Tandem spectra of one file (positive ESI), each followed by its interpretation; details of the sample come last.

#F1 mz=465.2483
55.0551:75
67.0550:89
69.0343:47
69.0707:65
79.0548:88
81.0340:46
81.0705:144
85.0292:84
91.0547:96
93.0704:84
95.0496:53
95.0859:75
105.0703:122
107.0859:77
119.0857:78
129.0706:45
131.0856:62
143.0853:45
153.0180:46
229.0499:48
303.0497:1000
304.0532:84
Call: Small ions: 131.0856 C10H11+, 119.0857 C9H11+, 107.0859 C8H11+, 105.0703 C8H9+, 95.0859 C7H11+, 95.0496 C6H7O+, 93.0704 C7H9+, 91.0547 C7H7+, 81.0705 C6H9+, 79.0548 C6H7+. Energy setting: 27.5.

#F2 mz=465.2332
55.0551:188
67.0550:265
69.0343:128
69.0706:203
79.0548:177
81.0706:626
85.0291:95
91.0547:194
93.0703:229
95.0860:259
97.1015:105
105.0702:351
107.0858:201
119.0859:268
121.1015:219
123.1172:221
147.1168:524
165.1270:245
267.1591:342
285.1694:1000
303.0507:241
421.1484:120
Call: Ion C21H37O11+, likely [M+H]+ of C21H36O11; structure open. Energy setting: 27.5.
Annotated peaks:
55.0551 C4H7+
67.0550 C5H7+
69.0343 C4H5O+
69.0706 C5H9+
79.0548 C6H7+
81.0706 C6H9+
85.0291 C4H5O2+
91.0547 C7H7+
93.0703 C7H9+
95.0860 C7H11+
97.1015 C7H13+
105.0702 C8H9+
107.0858 C8H11+
119.0859 C9H11+
121.1015 C9H13+
123.1172 C9H15+
147.1168 C11H15+
165.1270 C11H17O+
267.1591 C15H23O4+
285.1694 C15H25O5+

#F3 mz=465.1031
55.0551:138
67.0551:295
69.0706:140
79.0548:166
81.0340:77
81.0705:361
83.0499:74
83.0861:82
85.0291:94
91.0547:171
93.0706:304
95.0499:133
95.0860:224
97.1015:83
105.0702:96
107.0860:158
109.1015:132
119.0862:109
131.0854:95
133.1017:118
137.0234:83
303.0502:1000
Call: Tentative composition C21H21O12+. Likely class: Flavonoids. Energy setting: 27.5.
Annotated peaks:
55.0551 C4H7+
67.0551 C5H7+
69.0706 C5H9+
79.0548 C6H7+
81.0340 C5H5O+
81.0705 C6H9+
83.0499 C5H7O+
83.0861 C6H11+
85.0291 C4H5O2+
91.0547 C7H7+
93.0706 C7H9+
95.0499 C6H7O+
95.0860 C7H11+
97.1015 C7H13+
105.0702 C8H9+
107.0860 C8H11+
109.1015 C8H13+
119.0862 C9H11+
131.0854 C10H11+
133.1017 C10H13+
137.0234 C7H5O3+
303.0502 C15H11O7+
Candidates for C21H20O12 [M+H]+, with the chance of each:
0.16 Hyperoside, O=c1c(OC2OC(CO)C(O)C(O)C2O)c(-c2ccc(O)c(O)c2)oc2cc(O)cc(O)c12
0.84 none of these

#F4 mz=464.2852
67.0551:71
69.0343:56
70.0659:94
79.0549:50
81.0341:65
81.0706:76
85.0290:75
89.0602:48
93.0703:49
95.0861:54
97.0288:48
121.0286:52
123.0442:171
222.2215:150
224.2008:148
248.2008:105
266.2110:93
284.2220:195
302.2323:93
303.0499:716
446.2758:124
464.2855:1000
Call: Neutral losses: H2O to 446.2758, C6H10O5 to 302.2323, C6H12O6 to 284.2220. Small ions: 123.0442 C7H7O2+, 97.0288 C5H5O2+, 95.0861 C7H11+, 93.0703 C7H9+, 89.0602 C4H9O2+, 85.0290 C4H5O2+. Energy setting: 27.5.

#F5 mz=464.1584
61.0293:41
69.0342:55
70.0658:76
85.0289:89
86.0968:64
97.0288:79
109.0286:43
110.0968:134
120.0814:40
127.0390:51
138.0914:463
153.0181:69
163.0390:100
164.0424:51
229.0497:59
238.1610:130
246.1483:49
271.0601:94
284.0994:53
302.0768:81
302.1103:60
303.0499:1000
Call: Small ions: 138.0914 C8H12NO+, 127.0390 C6H7O3+, 110.0968 C7H12N+, 97.0288 C5H5O2+, 86.0968 C5H12N+, 85.0289 C4H5O2+. Energy setting: 27.5.

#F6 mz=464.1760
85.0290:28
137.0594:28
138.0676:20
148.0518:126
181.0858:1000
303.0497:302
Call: Tentative composition C19H30NO12+. Energy setting: 27.5.
Annotated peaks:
148.0518 C9H8O2+•
181.0858 C10H13O3+

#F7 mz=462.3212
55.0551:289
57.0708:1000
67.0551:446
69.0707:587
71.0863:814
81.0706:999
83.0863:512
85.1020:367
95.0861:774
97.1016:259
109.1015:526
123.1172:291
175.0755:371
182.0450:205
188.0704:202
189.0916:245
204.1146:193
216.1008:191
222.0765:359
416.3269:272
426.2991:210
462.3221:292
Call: Ion C27H44NO5+, likely [M+H]+ of C27H43NO5; structure open. Energy setting: 27.5.
Annotated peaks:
55.0551 C4H7+
57.0708 C4H9+
67.0551 C5H7+
69.0707 C5H9+
71.0863 C5H11+
81.0706 C6H9+
83.0863 C6H11+
85.1020 C6H13+
95.0861 C7H11+
97.1016 C7H13+
109.1015 C8H13+
123.1172 C9H15+
175.0755 C11H11O2+
182.0450 C8H8NO4+
188.0704 C11H10NO2+
189.0916 C12H13O2+
204.1146 C13H16O2+•
222.0765 C11H12NO4+
462.3221 precursor
Candidates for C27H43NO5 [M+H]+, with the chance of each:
0.11 CCCCCCCCCCCCCCCCCCC(=O)Nc1cc(C(=O)O)cc(C(=O)O)c1 (in silico)
0.89 none of these

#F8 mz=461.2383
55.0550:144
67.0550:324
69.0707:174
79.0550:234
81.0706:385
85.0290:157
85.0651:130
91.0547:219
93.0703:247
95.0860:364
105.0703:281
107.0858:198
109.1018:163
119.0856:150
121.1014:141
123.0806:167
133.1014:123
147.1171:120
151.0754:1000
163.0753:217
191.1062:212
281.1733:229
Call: Tentative composition C22H37O10+. The call may need more than this one scan. Energy setting: 27.5.
Annotated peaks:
55.0550 C4H7+
67.0550 C5H7+
69.0707 C5H9+
79.0550 C6H7+
81.0706 C6H9+
85.0290 C4H5O2+
85.0651 C5H9O+
91.0547 C7H7+
93.0703 C7H9+
95.0860 C7H11+
105.0703 C8H9+
107.0858 C8H11+
109.1018 C8H13+
119.0856 C9H11+
121.1014 C9H13+
123.0806 C8H11O+
133.1014 C10H13+
147.1171 C11H15+
151.0754 C9H11O2+
163.0753 C10H11O2+
191.1062 C12H15O2+

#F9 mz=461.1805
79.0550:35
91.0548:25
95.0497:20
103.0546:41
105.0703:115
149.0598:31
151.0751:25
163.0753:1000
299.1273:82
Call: Ranked ion formulas (unconfirmed): C24H29O9+ (82% of fragment height). Under C24H29O9+: fragment formulas: 299.1273 C18H19O4+, 163.0753 C10H11O2+, 105.0703 C8H9+, 103.0546 C8H7+. Energy setting: 27.5.

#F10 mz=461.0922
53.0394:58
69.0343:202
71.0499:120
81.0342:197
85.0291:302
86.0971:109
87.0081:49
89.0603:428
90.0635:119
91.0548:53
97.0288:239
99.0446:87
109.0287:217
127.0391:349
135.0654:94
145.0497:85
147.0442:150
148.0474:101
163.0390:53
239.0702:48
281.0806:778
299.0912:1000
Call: Small ions: 145.0497 C6H9O4+, 135.0654 C5H11O4+, 127.0391 C6H7O3+, 109.0287 C6H5O2+, 99.0446 C5H7O2+, 97.0288 C5H5O2+, 91.0548 C7H7+, 89.0603 C4H9O2+, 86.0971 C5H12N+. Energy setting: 27.5.

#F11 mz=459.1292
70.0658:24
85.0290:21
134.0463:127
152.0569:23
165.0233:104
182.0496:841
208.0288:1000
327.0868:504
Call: Likely CSc1nc(NC(=O)NC(C(=O)O)C(C)O)c2ncn(C3OC(CO)C(O)C3O)c2n1 (C16H22N6O8S, [M+H]+). Likely class: Purine nucleosides. Energy setting: 27.5.
Annotated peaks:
134.0463 C5H4N5+
165.0233 C6H5N4S+
182.0496 C6H8N5S+
208.0288 C7H6N5OS+
Candidates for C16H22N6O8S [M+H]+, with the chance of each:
0.73 CSc1nc(NC(=O)NC(C(=O)O)C(C)O)c2ncn(C3OC(CO)C(O)C3O)c2n1
0.27 none of these

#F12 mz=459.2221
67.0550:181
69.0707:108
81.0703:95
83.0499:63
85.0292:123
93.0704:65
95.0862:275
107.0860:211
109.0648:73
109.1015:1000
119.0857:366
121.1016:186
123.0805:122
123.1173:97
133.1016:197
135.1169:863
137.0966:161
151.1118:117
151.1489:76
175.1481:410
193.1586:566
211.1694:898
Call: [M+H]+ of C22H34O10; a weak lead is CC1=CC(=O)CC(C)(C)C1CCC(C)OC1OC(COC(=O)CC(=O)O)C(O)C(O)C1O or something close to it. Likely class: Fatty Acyls. Energy setting: 27.5.
Annotated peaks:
67.0550 C5H7+
69.0707 C5H9+
81.0703 C6H9+
83.0499 C5H7O+
85.0292 C4H5O2+
93.0704 C7H9+
95.0862 C7H11+
107.0860 C8H11+
109.0648 C7H9O+
109.1015 C8H13+
119.0857 C9H11+
121.1016 C9H13+
123.0805 C8H11O+
123.1173 C9H15+
133.1016 C10H13+
135.1169 C10H15+
137.0966 C9H13O+
151.1118 C10H15O+
151.1489 C11H19+
175.1481 C13H19+
193.1586 C13H21O+
211.1694 C13H23O2+
Candidates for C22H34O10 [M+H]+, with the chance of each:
0.68 CC1=CC(=O)CC(C)(C)C1CCC(C)OC1OC(COC(=O)CC(=O)O)C(O)C(O)C1O
0.32 none of these

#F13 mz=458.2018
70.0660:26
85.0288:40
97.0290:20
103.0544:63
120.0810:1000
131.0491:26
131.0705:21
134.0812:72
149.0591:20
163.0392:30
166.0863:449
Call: Tentative composition C21H32NO10+. Likely class: Carboxylic acids and derivatives. Energy setting: 27.5.
Annotated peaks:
85.0288 C4H5O2+
103.0544 C8H7+
120.0810 C8H10N+
134.0812 C5H12NO3+
166.0863 C9H12NO2+

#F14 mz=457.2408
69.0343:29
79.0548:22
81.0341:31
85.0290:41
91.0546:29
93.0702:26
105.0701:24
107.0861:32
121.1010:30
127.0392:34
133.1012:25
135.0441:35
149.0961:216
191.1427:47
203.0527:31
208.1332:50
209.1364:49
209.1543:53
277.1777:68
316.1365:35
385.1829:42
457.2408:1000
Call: Tentative composition C21H38NaO9+. The call may need more than this one scan. Energy setting: 27.5.
Annotated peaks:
69.0343 C4H5O+
79.0548 C6H7+
81.0341 C5H5O+
85.0290 C4H5O2+
91.0546 C7H7+
93.0702 C7H9+
105.0701 C8H9+
107.0861 C8H11+
121.1010 C9H13+
127.0392 C6H7O3+
133.1012 C10H13+
135.0441 C8H7O2+
149.0961 C10H13O+
191.1427 C13H19O+
203.0527 C6H12NaO6+
209.1543 C13H21O2+
277.1777 C15H26NaO3+
385.1829 C17H30NaO8+
457.2408 precursor

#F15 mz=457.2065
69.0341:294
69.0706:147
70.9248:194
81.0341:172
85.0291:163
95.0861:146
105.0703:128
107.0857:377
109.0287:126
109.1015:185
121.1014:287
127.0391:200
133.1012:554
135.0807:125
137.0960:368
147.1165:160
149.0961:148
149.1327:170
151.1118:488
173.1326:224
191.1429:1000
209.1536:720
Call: Ion C22H33O10+, likely [M+H]+ of C22H32O10; structure open. Energy setting: 27.5.
Annotated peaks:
69.0341 C4H5O+
69.0706 C5H9+
81.0341 C5H5O+
85.0291 C4H5O2+
95.0861 C7H11+
105.0703 C8H9+
107.0857 C8H11+
109.0287 C6H5O2+
109.1015 C8H13+
121.1014 C9H13+
127.0391 C6H7O3+
133.1012 C10H13+
135.0807 C9H11O+
137.0960 C9H13O+
147.1165 C11H15+
149.0961 C10H13O+
149.1327 C11H17+
151.1118 C10H15O+
173.1326 C13H17+
191.1429 C13H19O+
209.1536 C13H21O2+
Candidates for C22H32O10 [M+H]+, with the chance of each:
0.14 CC1=CC(=O)CC(C)(C)C1C=CC(C)OC1OC(COC(=O)CC(=O)O)C(O)C(O)C1O (in silico)
0.86 none of these

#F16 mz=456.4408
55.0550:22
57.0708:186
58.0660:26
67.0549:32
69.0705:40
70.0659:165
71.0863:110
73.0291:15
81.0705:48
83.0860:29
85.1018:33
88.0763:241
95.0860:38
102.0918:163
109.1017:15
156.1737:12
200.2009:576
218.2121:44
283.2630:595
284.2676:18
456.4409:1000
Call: Tentative composition C28H58NO3+. Energy setting: 27.5.
Annotated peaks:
57.0708 C4H9+
67.0549 C5H7+
69.0705 C5H9+
71.0863 C5H11+
81.0705 C6H9+
83.0860 C6H11+
85.1018 C6H13+
95.0860 C7H11+
200.2009 C12H26NO+
218.2121 C12H28NO2+
283.2630 C18H35O2+
456.4409 precursor

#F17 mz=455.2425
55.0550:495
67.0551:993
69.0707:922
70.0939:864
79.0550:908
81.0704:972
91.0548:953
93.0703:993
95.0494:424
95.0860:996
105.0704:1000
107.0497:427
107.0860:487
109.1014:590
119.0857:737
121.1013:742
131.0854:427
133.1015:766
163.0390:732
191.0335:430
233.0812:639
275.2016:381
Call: Tentative composition C27H35O6+. Energy setting: 27.5.
Annotated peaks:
55.0550 C4H7+
67.0551 C5H7+
69.0707 C5H9+
79.0550 C6H7+
81.0704 C6H9+
91.0548 C7H7+
93.0703 C7H9+
95.0494 C6H7O+
95.0860 C7H11+
105.0704 C8H9+
107.0497 C7H7O+
107.0860 C8H11+
109.1014 C8H13+
119.0857 C9H11+
121.1013 C9H13+
131.0854 C10H11+
133.1015 C10H13+
163.0390 C9H7O3+
191.0335 C10H7O4+
233.0812 C13H13O4+
275.2016 C18H27O2+

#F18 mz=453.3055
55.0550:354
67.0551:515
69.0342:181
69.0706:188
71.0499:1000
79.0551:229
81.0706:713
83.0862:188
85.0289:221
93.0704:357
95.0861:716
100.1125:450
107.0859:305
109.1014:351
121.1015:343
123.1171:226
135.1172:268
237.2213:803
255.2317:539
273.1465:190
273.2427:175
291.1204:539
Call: Neutral losses: C6H12O6 to 273.2427. Small ions: 135.1172 C10H15+, 123.1171 C9H15+, 121.1015 C9H13+, 109.1014 C8H13+, 107.0859 C8H11+, 100.1125 C6H14N+, 95.0861 C7H11+, 93.0704 C7H9+, 85.0289 C4H5O2+. Energy setting: 27.5.

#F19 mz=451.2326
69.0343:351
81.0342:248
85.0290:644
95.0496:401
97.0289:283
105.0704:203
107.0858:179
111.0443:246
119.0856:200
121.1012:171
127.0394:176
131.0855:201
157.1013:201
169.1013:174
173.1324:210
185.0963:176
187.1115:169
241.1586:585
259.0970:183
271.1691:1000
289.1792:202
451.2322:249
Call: Neutral losses: C6H12O6 to 271.1691. Small ions: 173.1324 C13H17+, 169.1013 C13H13+, 157.1013 C12H13+, 131.0855 C10H11+, 127.0394 C6H7O3+, 121.1012 C9H13+, 119.0856 C9H11+, 111.0443 C6H7O2+, 107.0858 C8H11+, 105.0704 C8H9+, 97.0289 C5H5O2+, 95.0496 C6H7O+, 85.0290 C4H5O2+. Energy setting: 27.5.

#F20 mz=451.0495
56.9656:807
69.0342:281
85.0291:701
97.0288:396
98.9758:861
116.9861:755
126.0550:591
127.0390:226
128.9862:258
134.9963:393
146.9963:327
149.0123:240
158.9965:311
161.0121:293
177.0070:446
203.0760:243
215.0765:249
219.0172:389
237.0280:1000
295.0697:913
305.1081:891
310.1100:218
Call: Small ions: 127.0390 C6H7O3+, 126.0550 C6H8NO2+, 97.0288 C5H5O2+. Energy setting: 27.5.

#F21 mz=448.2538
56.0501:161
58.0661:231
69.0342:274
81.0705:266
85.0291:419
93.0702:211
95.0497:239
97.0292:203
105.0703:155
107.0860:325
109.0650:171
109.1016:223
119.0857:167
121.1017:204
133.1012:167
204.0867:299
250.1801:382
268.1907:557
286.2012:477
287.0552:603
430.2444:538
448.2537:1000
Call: Tentative composition C21H38NO9+. Energy setting: 27.5.
Annotated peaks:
56.0501 C3H6N+
58.0661 C3H8N+
69.0342 C4H5O+
81.0705 C6H9+
85.0291 C4H5O2+
93.0702 C7H9+
95.0497 C6H7O+
97.0292 C5H5O2+
105.0703 C8H9+
107.0860 C8H11+
109.0650 C7H9O+
109.1016 C8H13+
119.0857 C9H11+
121.1017 C9H13+
133.1012 C10H13+
204.0867 C8H14NO5+
250.1801 C15H24NO2+
268.1907 C15H26NO3+
286.2012 C15H28NO4+
430.2444 C21H36NO8+
448.2537 precursor

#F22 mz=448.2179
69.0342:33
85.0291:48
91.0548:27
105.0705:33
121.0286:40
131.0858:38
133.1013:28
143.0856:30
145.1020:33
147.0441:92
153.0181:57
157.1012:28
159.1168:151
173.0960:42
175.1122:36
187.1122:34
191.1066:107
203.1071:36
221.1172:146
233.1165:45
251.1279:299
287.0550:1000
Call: Tentative composition C20H34NO10+. Much of the strong signal is not assigned to this ion. Energy setting: 27.5.

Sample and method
Source given for the study: Morus alba
MS platform: Q Exactive
Project: Reference metabolome of Morus alba, several tissues, redundant spectra removed
